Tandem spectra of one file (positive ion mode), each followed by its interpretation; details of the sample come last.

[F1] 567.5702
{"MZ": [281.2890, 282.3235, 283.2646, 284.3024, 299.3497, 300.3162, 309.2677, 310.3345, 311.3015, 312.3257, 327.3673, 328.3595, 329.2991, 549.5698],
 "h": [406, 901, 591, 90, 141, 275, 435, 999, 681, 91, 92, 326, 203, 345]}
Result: Ion formula probably C36H73N2O2+. The selected precursor is its M+2 isotope peak. Retention time: 60.0 min.

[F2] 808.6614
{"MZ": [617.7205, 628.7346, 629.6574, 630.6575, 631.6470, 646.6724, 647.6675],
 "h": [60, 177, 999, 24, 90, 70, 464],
 "label": ["", "", "C44H85O+ (C4H5NO7 lost)", "", "", "", "C44H87O2+ (C4H3NO6 lost)"]}
Result: Composition C48H90NO8+; not identified further. A better scan would help confirm this. (p = 0.96). Retention time: 60.1 min.

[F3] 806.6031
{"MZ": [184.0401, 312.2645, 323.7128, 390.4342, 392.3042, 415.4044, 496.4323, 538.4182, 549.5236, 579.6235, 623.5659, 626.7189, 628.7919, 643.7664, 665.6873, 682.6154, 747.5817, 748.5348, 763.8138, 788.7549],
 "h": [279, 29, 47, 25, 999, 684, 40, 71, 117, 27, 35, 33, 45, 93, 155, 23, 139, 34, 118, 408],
 "label": ["", "", "", "", "", "", "", "", "C36H69O3+", "", "", "", "", "", "", "", "", "", "", ""]}
Result: Ion formula probably C47H85NO7P+. A better scan would help confirm this. (p = 0.76). Retention time: 60.5 min.

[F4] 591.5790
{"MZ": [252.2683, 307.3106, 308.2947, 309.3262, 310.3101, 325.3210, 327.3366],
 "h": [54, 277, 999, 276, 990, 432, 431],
 "label": ["C17H34N+", "C20H39N2+", "C20H38NO+", "C20H41N2+", "C20H40NO+", "C20H41N2O+", "C20H43N2O+"]}
Result: Tentatively N-[2-[[(Z)-octadec-9-enoyl]amino]ethyl]octadecanamide, CCCCCCCCC=CCCCCCCCC(=O)NCCNC(=O)CCCCCCCCCCCCCCCCC or a related isomer (C38H74N2O2, [M+H]+). Likely class: Fatty Acyls. (p = 0.64). Retention time: 60.6 min.
Structure candidates for C38H74N2O2 [M+H]+, most likely first: N-[2-[[(Z)-octadec-9-enoyl]amino]ethyl]octadecanamide, CCCCCCCCC=CCCCCCCCC(=O)NCCNC(=O)CCCCCCCCCCCCCCCCC: 64% | other: 36%

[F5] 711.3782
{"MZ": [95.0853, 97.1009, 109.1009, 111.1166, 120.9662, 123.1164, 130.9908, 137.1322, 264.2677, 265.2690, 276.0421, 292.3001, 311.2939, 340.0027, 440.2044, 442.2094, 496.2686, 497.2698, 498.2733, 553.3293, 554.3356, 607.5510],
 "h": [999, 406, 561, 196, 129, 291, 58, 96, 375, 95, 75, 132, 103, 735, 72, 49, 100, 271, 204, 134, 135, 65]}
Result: By mass alone: 137.1322 C10H17+, 123.1164 C9H15+, 111.1166 C8H15+, 109.1009 C8H13+, 97.1009 C7H13+, 95.0853 C7H11+. No confident formula. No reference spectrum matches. Retention time: 60.6 min.

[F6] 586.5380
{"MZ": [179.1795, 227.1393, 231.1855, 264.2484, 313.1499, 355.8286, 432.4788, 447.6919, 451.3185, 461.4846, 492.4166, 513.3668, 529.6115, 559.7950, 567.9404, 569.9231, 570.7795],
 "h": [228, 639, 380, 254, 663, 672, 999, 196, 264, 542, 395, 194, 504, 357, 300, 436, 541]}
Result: Composition C35H72NO5+; not identified further. A better scan would help confirm this. Retention time: 60.7 min.

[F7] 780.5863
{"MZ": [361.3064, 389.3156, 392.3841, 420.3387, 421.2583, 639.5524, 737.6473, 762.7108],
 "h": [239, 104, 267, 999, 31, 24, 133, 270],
 "label": ["", "C22H46O3P+", "", "", "", "", "", ""]}
Result: Ion formula probably C45H83NO7P+. (p = 0.72). Retention time: 60.7 min.

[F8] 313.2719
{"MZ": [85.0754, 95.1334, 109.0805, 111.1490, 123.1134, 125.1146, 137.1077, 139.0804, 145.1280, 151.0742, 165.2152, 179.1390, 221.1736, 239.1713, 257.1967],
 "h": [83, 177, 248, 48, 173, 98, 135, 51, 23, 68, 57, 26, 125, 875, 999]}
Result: Composition C19H37O3+; not identified further. A better scan would help confirm this. Some main peaks are unassigned, so the spectrum may be mixed. Retention time: 60.7 min.

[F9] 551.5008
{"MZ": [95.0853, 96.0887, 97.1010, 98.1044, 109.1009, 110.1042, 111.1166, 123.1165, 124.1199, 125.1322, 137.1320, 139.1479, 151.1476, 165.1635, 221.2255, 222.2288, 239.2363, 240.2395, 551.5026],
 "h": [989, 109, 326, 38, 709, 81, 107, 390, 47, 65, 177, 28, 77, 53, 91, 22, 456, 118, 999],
 "label": ["C7H11+", "", "C7H13+", "", "C8H13+", "", "C8H15+", "C9H15+", "", "C9H17+", "C10H17+", "", "C11H19+", "C12H21+", "C16H29+", "", "C16H31O+", "", "C35H67O4+ (precursor)"]}
Result: Composition C35H67O4+; not identified further. (p = 1.00). Retention time: 60.7 min.

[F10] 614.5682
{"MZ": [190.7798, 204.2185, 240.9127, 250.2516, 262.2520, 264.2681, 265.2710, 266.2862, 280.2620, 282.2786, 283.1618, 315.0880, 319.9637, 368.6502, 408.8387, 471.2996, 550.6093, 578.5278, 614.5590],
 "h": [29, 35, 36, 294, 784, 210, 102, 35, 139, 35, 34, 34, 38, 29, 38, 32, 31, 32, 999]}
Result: Formula candidates: C37H76NO5+ 0.80. If C37H76NO5+: peaks explained: 282.2786 C18H36NO+, 280.2620 C18H34NO+, 264.2681 C18H34N+, 262.2520 C18H32N+, 250.2516 C17H32N+. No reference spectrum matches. Retention time: 60.7 min.

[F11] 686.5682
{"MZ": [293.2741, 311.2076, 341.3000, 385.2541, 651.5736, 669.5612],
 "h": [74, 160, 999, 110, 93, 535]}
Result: Ion formula probably C43H76NO5+. Some main peaks are unassigned, so the spectrum may be mixed. Retention time: 60.8 min.

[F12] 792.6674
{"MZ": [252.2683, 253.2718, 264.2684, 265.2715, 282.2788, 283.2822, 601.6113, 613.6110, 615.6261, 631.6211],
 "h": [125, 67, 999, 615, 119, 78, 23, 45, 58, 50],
 "label": ["C17H34N+", "", "C18H34N+", "", "C18H36NO+", "", "", "C39H81O4+ (C9H9NO3 lost)", "", ""]}
Result: A weak lead: HexCer 42:2;O2, C48H91NO8, [M+H-H2O]+. (p = 0.70). Retention time: 60.8 min.

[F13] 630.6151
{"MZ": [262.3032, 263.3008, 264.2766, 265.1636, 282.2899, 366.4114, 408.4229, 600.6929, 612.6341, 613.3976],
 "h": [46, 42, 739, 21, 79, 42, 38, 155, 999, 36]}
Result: Ion formula probably C42H80NO2+. A better scan would help confirm this. Some main peaks are unassigned, so the spectrum may be mixed. Retention time: 60.8 min.

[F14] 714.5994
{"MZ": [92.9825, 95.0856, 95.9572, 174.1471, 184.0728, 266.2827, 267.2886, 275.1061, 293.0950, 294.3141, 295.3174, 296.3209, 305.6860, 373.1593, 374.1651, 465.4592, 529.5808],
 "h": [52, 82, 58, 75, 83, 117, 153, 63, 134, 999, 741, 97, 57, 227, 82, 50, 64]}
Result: Ion formula probably C45H80NO5+. Retention time: 60.8 min.

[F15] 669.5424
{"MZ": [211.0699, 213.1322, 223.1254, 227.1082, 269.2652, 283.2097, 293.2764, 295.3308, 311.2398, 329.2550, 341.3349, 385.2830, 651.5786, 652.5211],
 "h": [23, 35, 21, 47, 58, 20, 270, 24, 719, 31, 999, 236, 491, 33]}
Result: Ion formula probably C43H73O5+. A better scan would help confirm this. Some main peaks are unassigned, so the spectrum may be mixed. Retention time: 60.9 min.

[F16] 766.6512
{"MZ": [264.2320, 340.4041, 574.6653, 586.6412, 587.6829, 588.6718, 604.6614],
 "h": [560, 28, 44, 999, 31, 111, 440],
 "label": ["C17H30NO+", "", "", "", "", "", ""]}
Result: C46H88NO7+; most likely C46H89NO8 as [M+H-H2O]+. No structure assigned. A better scan would help confirm this. (p = 0.92). Retention time: 60.9 min.

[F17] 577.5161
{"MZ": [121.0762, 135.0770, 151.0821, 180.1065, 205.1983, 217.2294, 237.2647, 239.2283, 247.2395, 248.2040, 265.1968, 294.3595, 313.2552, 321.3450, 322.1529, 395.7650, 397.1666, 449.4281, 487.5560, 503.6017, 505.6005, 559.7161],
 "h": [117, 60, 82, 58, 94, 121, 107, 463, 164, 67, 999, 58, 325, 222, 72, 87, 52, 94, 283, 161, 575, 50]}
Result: Composition C37H69O4+; not identified further. A better scan would help confirm this. Retention time: 61.0 min.

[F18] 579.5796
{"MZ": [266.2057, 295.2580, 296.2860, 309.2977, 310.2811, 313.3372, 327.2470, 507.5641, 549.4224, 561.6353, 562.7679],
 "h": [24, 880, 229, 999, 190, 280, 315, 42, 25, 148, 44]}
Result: Composition C37H75N2O2+; not identified further. A better scan would help confirm this. Some main peaks are unassigned, so the spectrum may be mixed. Retention time: 61.0 min.

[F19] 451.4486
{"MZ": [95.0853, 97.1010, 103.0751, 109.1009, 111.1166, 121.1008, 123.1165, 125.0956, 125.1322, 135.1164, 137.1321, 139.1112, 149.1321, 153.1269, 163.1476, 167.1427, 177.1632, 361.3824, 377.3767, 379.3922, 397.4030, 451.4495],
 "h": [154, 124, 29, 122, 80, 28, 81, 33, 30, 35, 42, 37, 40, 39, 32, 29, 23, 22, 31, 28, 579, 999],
 "label": ["C7H11+", "C7H13+", "C5H11O2+", "C8H13+", "C8H15+", "C9H13+", "C9H15+", "C8H13O+", "C9H17+", "C10H15+", "C10H17+", "C9H15O+", "C11H17+", "C10H17O+", "C12H19+", "C11H19O+", "", "", "C26H49O+ (C4H10O lost)", "C26H51O+ (C4H8O lost)", "C26H53O2+ (C4H6 lost)", "C30H59O2+ (precursor)"]}
Result: Ion formula probably C30H59O2+. This ion alone may not settle the call. (p = 0.57). Retention time: 61.0 min.

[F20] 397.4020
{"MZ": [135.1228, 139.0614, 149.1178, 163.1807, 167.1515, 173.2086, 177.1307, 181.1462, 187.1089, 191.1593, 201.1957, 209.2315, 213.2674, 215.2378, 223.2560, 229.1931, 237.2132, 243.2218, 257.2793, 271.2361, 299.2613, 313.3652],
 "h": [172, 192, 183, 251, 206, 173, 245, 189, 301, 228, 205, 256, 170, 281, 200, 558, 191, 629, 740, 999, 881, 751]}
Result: Ion formula probably C26H53O2+. Some main peaks are unassigned, so the spectrum may be mixed. Retention time: 61.0 min.

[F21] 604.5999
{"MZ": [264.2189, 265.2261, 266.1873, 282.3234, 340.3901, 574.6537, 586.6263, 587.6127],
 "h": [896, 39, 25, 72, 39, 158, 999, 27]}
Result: Ion formula probably C40H78NO2+. A better scan would help confirm this. Some main peaks are unassigned, so the spectrum may be mixed. Retention time: 61.0 min.

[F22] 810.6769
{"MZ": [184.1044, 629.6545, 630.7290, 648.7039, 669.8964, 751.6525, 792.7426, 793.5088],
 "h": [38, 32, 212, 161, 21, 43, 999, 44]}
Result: Ion formula probably C48H92NO8+. A better scan would help confirm this. Some main peaks are unassigned, so the spectrum may be mixed. Retention time: 61.1 min.

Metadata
Species: Mus musculus
Acquired on: LTQ Orbitrap Velos
Material: brain cortex
Extract: MPLEx chloroform/methanol, lipid phase
Method: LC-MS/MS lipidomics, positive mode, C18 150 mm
Time: 1 days
Strain: C57BL/6J
Treatment: West Nile virus E218A mutant
Study: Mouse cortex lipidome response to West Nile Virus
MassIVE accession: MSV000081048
